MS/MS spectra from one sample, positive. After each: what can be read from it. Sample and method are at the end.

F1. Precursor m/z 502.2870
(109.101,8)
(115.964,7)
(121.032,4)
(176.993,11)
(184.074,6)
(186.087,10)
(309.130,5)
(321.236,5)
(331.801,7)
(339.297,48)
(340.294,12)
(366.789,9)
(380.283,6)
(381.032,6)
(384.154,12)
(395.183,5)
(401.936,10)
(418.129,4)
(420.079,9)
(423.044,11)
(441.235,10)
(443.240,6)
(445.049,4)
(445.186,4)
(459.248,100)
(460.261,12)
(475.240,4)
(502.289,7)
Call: Tentatively the lipid LPE 18:1 (C23H46NO7P, [M+Na]+). A better scan would help confirm this. Retention time: 6.3 min.

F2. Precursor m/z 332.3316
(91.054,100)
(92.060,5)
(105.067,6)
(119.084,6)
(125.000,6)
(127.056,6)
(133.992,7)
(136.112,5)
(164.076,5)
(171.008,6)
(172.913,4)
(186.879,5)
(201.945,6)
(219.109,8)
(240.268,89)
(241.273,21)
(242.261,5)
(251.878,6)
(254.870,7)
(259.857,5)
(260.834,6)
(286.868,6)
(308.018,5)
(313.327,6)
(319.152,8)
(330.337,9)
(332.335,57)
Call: Small ions: 136.112 C9H14N+, 119.084 C9H11+, 91.054 C7H7+. Commonly read as 91.054 (benzyl or tropylium), though other structures fit. Formula candidates: C23H42N+ (36% of fragment height). Retention time: 6.2 min.

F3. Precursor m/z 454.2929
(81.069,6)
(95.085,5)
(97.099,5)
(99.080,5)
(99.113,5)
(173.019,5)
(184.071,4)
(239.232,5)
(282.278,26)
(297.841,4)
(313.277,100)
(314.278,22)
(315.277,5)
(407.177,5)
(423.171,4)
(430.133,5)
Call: Ion formula C21H45NO7P+; adduct and structure open. Retention time: 6.2 min.

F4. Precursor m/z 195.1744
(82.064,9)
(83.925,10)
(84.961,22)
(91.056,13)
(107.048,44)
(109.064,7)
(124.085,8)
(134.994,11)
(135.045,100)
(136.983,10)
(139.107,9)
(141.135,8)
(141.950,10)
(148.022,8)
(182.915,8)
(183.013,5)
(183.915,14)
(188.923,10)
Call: Ion formula C13H23O+; adduct and structure open. A better scan would help confirm this. Some main peaks are unassigned, so the spectrum may be mixed. Retention time: 6.2 min.

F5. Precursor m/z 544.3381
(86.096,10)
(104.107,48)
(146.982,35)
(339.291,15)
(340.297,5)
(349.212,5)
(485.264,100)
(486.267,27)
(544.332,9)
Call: Precursor loses C3H9N to 485.264. Ion C26H52NNaO7P+, likely [M+Na]+ of C26H52NO7P; structure open. Class: Glycerophospholipids. Retention time: 6.3 min.

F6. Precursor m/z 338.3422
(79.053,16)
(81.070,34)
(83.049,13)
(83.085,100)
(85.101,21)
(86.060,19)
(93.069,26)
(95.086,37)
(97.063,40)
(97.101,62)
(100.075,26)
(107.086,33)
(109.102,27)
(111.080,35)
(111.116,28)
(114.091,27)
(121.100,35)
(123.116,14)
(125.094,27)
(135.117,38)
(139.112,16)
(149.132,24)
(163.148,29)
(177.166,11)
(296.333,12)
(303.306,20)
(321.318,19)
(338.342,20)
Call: Ion C22H44NO+, likely [M+H]+ of C22H43NO; structure open. Class: Fatty Acyls. Retention time: 6.4 min.

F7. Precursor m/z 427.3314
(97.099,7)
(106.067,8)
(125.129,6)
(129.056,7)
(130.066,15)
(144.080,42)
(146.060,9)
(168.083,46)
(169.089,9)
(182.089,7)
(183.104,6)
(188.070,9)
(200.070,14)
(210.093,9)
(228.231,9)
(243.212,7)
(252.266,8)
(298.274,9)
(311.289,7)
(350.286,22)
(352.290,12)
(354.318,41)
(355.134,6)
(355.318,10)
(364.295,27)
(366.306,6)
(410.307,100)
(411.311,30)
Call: Tentative composition C27H43N2O2+. A better scan would help confirm this. Retention time: 6.4 min.

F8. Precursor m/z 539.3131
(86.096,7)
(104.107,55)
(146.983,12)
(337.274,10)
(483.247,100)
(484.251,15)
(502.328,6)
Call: Precursor loses C4H8 to 483.247. Small ions: 104.107 C5H14NO+, 86.096 C5H12N+. Commonly read as 104.107 (choline), though other structures fit. Retention time: 6.0 min.

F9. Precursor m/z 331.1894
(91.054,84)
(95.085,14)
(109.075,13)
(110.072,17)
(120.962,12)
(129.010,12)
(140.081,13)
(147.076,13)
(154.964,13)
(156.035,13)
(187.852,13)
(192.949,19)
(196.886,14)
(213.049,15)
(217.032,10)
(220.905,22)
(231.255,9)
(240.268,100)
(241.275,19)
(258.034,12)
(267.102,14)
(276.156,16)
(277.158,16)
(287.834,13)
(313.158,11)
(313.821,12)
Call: Precursor loses 3 H2O to 277.158. Tentative composition C20H27O4+. The call may need more than this one scan. Some main peaks are unassigned, so the spectrum may be mixed. Retention time: 6.2 min.

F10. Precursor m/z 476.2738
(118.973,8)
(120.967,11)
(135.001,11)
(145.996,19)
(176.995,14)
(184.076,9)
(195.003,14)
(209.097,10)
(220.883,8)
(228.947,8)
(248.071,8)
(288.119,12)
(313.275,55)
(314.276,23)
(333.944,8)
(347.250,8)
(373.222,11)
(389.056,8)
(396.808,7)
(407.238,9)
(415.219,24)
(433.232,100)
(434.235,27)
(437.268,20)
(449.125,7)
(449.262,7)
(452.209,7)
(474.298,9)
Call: Tentatively the lipid LPE 16:0 (C21H44NO7P, [M+Na]+). Retention time: 6.2 min.

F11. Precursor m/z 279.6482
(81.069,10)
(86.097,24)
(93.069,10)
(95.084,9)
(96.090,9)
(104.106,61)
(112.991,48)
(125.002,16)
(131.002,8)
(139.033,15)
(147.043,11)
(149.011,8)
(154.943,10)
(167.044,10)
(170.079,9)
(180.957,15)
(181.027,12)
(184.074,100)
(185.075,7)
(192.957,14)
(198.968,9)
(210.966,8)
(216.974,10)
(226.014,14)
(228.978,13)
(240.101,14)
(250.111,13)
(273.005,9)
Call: No confident match or formula. Retention time: 6.0 min.

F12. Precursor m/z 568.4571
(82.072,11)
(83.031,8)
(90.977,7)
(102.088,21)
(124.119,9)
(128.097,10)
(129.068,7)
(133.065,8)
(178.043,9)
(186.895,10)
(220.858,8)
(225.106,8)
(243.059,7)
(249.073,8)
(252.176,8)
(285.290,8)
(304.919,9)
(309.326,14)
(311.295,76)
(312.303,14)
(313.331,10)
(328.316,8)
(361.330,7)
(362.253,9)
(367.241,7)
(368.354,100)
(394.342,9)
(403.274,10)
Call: Tentative composition C33H62NO6+. A better scan would help confirm this. Retention time: 6.5 min.

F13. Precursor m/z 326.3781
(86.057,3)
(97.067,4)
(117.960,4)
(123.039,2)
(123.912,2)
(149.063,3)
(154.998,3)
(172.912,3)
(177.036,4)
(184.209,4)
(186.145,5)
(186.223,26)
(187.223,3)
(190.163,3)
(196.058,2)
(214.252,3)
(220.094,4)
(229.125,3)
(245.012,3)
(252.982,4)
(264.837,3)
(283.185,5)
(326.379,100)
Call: Tentative composition C22H48N+. Retention time: 6.3 min.

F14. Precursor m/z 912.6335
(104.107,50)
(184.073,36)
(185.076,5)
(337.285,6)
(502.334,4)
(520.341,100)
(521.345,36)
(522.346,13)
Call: Tentative composition C50H91NO11P+. A better scan would help confirm this. Retention time: 6.0 min.

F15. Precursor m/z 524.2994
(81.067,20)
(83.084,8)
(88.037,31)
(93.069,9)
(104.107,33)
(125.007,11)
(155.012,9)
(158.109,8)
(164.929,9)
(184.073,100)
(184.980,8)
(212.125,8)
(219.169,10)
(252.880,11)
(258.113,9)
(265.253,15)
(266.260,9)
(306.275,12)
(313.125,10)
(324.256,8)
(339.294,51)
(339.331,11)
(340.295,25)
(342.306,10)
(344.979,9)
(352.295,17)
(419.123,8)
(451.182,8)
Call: Likely the lipid LPS 18:1 (C24H46NO9P, [M+H]+). Retention time: 6.6 min.

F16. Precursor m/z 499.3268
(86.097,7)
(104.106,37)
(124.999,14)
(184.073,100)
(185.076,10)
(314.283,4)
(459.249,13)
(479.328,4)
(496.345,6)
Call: Small ions: 104.106 C5H14NO+, 86.097 C5H12N+. Commonly read as 104.106 (choline), though other structures fit. Retention time: 6.3 min.

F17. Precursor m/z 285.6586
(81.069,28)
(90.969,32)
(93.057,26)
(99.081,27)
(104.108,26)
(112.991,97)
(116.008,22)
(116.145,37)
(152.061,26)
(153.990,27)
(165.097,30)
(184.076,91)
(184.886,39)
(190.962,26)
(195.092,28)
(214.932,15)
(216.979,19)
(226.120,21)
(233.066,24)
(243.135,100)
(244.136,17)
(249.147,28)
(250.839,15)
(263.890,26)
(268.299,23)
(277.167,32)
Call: Small ions: 81.069 C6H9+. Retention time: 6.2 min.

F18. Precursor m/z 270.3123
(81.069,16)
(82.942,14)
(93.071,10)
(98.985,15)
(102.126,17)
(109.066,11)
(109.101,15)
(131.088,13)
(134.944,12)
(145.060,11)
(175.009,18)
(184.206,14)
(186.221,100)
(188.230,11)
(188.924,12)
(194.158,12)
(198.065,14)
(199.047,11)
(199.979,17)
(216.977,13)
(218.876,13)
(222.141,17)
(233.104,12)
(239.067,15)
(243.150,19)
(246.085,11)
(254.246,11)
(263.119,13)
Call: No confident match or formula. Retention time: 6.3 min.

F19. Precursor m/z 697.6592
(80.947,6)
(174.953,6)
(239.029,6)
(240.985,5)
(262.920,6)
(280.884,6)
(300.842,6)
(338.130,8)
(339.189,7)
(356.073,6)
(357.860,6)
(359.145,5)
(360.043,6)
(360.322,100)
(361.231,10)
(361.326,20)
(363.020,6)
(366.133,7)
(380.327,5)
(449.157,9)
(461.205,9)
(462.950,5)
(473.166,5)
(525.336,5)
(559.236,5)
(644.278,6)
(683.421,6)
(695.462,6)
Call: Ion formula C44H86N2NaO2+; adduct and structure open. A better scan would help confirm this. Retention time: 6.4 min.

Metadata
Organism: Gardnerella vaginalis
Mass spectrometer: maXis
Strain: Gardnerella vaginalis JCP8151A
Extract: methanol
Method: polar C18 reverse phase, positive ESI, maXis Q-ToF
Time: 72 h anaerobic incubation
Medium: fecal culture medium with bile salts
Material: bacterial culture
Title: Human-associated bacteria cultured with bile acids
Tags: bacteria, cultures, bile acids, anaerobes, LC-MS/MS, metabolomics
